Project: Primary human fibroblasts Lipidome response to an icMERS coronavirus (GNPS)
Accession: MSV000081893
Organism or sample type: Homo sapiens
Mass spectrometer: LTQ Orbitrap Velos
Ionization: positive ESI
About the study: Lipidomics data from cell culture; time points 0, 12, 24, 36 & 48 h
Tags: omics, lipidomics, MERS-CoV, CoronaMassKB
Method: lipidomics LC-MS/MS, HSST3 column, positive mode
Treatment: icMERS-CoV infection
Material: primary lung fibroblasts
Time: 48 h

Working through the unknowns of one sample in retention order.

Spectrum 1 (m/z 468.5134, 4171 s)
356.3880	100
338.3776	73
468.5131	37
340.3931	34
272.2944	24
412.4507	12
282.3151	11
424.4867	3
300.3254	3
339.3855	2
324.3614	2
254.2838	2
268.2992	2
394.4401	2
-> C31H66NO+; most likely C31H66NO as [M]+. No structure assigned. (p = 0.74).
Annotated peaks: 468.5131 = C31H66NO+ precursor | 412.4507 = C27H58NO+ (loss of C4H8) | 356.3880 = C23H50NO+ | 340.3931 = C23H50N+ | 338.3776 = C23H48N+ | 282.3151 = C19H40N+ | 272.2944 = C17H38NO+

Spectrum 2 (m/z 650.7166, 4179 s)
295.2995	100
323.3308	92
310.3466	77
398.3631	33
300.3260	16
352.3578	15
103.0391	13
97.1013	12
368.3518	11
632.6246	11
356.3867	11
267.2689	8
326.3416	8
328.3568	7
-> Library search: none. Formula candidates: C44H92NO+ (score 0.27, explains 78%). Fragments with one fitting formula: 103.0391 C4H7O3+, 97.1013 C7H13+.

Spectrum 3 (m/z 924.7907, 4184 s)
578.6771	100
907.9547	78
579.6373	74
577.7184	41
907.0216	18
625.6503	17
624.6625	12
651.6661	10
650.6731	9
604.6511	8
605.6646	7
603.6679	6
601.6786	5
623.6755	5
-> Best ion formula, uncertain: C59H104NO6+. The selected precursor is its M+2 isotope peak.

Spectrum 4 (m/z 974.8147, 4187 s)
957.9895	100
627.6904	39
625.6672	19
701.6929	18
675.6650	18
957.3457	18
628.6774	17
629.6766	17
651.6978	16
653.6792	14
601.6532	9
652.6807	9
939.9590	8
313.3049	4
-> Best ion formula, uncertain: C63H108NO6+. This scan alone may not settle the call.

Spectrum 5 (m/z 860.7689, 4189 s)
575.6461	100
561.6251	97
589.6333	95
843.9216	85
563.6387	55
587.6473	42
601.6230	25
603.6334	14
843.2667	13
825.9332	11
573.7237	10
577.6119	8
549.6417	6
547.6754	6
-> Ion formula C54H102NO6+; adduct and structure open. This scan alone may not settle the call.

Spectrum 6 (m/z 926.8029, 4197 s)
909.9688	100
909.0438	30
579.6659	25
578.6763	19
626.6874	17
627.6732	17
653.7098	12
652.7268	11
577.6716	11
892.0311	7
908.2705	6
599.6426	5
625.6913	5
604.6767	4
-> Best ion formula, uncertain: C59H106NO6+. The selected precursor is its M+2 isotope peak.

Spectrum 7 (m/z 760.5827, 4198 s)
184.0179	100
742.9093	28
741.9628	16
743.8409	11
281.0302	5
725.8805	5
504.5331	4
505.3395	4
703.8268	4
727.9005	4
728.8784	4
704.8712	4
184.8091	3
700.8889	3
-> Best ion formula, uncertain: C42H83NO8P+. This scan alone may not settle the call. Some main peaks are unassigned, so the spectrum may be mixed.

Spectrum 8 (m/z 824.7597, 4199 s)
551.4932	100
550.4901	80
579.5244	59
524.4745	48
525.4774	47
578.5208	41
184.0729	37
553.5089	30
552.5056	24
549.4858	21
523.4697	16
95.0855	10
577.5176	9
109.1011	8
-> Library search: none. No formula scored well. Fragments with one fitting formula: 109.1011 C8H13+, 95.0855 C7H11+.

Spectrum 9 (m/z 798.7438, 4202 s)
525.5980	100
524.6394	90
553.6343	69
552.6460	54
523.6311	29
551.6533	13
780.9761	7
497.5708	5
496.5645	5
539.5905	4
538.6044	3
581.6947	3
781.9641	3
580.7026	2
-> Best ion formula, uncertain: C49H98NO6+. The selected precursor is its M+2 isotope peak.

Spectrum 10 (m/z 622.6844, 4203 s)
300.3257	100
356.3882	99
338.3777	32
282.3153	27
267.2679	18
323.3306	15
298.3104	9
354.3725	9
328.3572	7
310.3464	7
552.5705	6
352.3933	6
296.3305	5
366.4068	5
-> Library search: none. Formula candidates: C42H88NO+ (score 0.70, explains 88%). Assuming C42H88NO+: fragments: 366.4068 C25H52N+, 356.3882 C23H50NO+, 354.3725 C23H48NO+, 352.3933 C24H50N+, 338.3777 C23H48N+, 328.3572 C21H46NO+, 323.3306 C22H43O+, 310.3464 C21H44N+, 300.3257 C19H42NO+, 298.3104 C19H40NO+, 296.3305 C20H42N+, 282.3153 C19H40N+, 267.2679 C18H35O+.

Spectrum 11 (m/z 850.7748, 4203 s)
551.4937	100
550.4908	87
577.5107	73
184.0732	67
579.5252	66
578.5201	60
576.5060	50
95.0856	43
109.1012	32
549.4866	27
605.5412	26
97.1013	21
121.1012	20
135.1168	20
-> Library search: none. No formula scored well. Fragments with one fitting formula: 135.1168 C10H15+, 121.1012 C9H13+, 109.1012 C8H13+, 97.1013 C7H13+, 95.0856 C7H11+.

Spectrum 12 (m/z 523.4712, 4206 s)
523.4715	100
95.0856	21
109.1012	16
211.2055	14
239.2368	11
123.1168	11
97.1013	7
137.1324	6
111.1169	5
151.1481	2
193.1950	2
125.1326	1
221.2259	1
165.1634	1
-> Best ion formula, uncertain: C33H63O4+.
Annotated peaks: 523.4715 = C33H63O4+ precursor | 239.2368 = C16H31O+ | 221.2259 = C16H29+ | 211.2055 = C14H27O+ | 193.1950 = C14H25+ | 151.1481 = C11H19+ | 137.1324 = C10H17+ | 125.1326 = C9H17+ | 123.1168 = C9H15+ | 111.1169 = C8H15+ | 109.1012 = C8H13+ | 97.1013 = C7H13+ | 95.0856 = C7H11+

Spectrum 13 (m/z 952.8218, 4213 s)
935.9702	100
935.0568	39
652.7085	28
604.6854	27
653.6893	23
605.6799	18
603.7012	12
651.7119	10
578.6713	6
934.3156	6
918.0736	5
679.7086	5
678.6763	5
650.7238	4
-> Best ion formula, uncertain: C61H108NO6+. The selected precursor is its M+2 isotope peak.

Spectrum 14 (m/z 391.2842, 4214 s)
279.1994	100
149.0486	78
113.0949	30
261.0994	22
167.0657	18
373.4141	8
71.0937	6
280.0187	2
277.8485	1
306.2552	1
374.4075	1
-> Best ion formula, uncertain: C24H39O4+. Some main peaks are unassigned, so the spectrum may be mixed.

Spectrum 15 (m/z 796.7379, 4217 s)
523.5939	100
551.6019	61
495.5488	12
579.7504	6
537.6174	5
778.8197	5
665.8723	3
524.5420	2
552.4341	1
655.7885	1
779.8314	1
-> Ion formula C49H98NO6+; adduct and structure open. This scan alone may not settle the call.

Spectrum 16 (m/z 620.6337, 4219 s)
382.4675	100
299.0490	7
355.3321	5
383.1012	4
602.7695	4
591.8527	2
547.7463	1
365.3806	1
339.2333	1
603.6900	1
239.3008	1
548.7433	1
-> Ion formula C41H82NO2+; adduct and structure open. This scan alone may not settle the call. Some main peaks are unassigned, so the spectrum may be mixed.

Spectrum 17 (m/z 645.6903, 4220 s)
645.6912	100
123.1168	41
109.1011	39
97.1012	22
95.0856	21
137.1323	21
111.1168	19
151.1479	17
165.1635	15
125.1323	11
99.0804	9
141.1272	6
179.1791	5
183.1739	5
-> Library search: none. Formula candidates: C45H89O+ (score 0.77, explains 100%). Top candidate: [M+H]+ of C45H88O. Assuming C45H89O+: fragments: 183.1739 C12H23O+, 179.1791 C13H23+, 165.1635 C12H21+, 151.1479 C11H19+, 141.1272 C9H17O+, 137.1323 C10H17+, 125.1323 C9H17+, 123.1168 C9H15+, 111.1168 C8H15+, 109.1011 C8H13+, 99.0804 C6H11O+, 97.1012 C7H13+, 95.0856 C7H11+.

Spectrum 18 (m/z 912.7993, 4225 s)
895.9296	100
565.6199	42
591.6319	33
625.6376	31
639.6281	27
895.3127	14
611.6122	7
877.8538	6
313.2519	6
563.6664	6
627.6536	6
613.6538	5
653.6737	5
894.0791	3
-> Best ion formula, uncertain: C58H106NO6+.

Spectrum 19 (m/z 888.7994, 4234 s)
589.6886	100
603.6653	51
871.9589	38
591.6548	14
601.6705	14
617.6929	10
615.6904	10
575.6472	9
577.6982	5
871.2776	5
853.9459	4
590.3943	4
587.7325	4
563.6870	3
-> Best ion formula, uncertain: C56H106NO6+.

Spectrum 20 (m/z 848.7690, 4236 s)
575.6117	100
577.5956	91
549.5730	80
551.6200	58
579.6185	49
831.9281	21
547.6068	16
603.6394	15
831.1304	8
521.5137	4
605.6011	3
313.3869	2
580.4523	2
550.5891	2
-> Best ion formula, uncertain: C53H102NO6+.

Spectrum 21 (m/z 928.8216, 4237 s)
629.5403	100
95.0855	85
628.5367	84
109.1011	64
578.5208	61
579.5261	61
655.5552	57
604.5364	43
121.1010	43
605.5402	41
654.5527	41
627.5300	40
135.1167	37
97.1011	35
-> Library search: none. No formula scored well. Fragments with one fitting formula: 135.1167 C10H15+, 121.1010 C9H13+, 109.1011 C8H13+, 97.1011 C7H13+, 95.0855 C7H11+.

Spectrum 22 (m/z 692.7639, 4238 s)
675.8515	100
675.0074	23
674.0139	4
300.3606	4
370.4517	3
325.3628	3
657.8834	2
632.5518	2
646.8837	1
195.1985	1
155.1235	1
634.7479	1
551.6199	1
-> Reads as inorganic or metal-containing ion. This scan alone may not settle the call. (p = 0.68)

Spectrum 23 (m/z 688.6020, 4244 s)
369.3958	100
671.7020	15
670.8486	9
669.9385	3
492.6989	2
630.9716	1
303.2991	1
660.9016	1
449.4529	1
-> Best ion formula, uncertain: C47H78NO2+. This scan alone may not settle the call. (p = 0.69)

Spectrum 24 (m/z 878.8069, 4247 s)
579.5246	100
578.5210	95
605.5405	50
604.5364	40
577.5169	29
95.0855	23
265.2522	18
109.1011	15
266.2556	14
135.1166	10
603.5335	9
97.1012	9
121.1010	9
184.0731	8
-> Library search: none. No formula scored well. Fragments with one fitting formula: 135.1166 C10H15+, 121.1010 C9H13+, 109.1011 C8H13+, 97.1012 C7H13+, 95.0855 C7H11+.

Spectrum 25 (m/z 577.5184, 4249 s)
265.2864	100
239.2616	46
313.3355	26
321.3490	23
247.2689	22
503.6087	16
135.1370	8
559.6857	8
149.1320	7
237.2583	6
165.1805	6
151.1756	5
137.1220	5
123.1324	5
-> Best ion formula, uncertain: C37H69O4+.

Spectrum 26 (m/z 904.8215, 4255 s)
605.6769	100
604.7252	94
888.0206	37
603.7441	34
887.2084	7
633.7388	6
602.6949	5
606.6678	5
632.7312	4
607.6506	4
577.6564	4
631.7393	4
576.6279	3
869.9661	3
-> Best ion formula, uncertain: C57H108NO6+. The selected precursor is its M+2 isotope peak.

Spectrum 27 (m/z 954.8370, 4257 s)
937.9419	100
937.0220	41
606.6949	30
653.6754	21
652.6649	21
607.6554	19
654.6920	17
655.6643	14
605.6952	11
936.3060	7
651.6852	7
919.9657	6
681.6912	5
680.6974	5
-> Best ion formula, uncertain: C61H110NO6+. The selected precursor is its M+2 isotope peak.

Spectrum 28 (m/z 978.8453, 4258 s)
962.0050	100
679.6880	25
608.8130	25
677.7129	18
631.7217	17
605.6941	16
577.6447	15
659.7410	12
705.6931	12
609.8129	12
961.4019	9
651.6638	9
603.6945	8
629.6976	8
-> Best ion formula, uncertain: C63H112NO6+.

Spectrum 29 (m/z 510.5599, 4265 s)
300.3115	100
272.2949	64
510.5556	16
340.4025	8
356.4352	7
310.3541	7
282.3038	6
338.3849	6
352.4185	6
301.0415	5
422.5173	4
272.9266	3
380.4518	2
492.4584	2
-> Ion formula C34H72NO+; adduct and structure open. This scan alone may not settle the call. Some main peaks are unassigned, so the spectrum may be mixed.
